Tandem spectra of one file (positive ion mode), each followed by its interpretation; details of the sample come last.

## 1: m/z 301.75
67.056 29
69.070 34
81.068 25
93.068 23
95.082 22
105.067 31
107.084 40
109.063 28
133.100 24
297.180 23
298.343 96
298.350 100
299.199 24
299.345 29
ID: Low-mass fragments fit 69.070 C5H9+. Eluted at 1744 s.

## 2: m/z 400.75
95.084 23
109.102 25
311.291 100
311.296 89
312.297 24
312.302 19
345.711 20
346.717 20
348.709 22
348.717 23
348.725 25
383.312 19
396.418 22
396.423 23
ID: Low-mass fragments fit 109.102 C8H13+. Eluted at 1744 s.

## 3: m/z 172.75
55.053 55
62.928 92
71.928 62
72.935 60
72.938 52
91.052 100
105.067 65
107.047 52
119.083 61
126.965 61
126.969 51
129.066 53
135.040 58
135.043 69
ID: Unassigned. Eluted at 1744 s.

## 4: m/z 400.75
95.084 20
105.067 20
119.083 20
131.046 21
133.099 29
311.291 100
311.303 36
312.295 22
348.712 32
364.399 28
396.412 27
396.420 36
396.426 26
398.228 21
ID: No confident match or formula. Eluted at 1745 s.

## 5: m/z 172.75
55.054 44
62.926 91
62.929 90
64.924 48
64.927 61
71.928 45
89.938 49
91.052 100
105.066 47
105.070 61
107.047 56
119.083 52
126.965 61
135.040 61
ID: Not annotated. Eluted at 1745 s.

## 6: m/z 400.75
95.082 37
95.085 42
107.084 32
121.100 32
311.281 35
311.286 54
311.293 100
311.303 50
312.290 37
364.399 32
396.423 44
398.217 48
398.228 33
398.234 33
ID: No annotation. Eluted at 1745 s.

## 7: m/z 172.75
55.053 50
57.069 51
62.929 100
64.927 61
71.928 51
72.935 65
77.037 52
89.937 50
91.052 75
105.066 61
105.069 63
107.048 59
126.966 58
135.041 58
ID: No confident match or formula. Eluted at 1746 s.

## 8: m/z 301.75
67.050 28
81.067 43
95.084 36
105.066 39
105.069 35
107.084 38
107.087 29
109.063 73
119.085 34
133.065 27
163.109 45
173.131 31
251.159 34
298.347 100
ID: Not annotated. Eluted at 1746 s.

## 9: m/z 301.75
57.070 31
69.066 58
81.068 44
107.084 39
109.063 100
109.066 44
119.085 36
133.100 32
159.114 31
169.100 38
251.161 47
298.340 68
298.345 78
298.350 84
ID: Low-mass fragments fit 57.070 C4H9+. Eluted at 1747 s.

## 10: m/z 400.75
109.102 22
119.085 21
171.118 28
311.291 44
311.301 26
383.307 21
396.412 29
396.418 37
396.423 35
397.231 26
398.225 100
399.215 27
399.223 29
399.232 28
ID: Low-mass fragments fit 109.102 C8H13+. Eluted at 1747 s.

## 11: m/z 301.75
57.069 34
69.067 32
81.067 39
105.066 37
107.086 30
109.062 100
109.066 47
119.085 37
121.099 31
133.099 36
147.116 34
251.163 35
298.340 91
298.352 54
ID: Unknown. Eluted at 1747 s.

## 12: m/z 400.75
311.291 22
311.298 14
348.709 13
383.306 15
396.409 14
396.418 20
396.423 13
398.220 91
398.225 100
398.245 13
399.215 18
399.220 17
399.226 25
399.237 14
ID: Not annotated. Eluted at 1747 s.

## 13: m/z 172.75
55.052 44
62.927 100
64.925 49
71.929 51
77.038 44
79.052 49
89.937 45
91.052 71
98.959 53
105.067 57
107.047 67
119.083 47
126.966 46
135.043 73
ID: No annotation. Eluted at 1748 s.

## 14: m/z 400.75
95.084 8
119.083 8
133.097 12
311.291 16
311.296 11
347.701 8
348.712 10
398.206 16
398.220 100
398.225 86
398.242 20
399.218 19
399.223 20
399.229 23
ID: Unassigned. Eluted at 1748 s.

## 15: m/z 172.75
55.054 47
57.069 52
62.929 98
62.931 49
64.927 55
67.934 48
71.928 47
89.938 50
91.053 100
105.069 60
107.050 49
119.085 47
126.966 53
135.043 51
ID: Unknown. Eluted at 1748 s.

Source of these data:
Study organism: Water
Sample: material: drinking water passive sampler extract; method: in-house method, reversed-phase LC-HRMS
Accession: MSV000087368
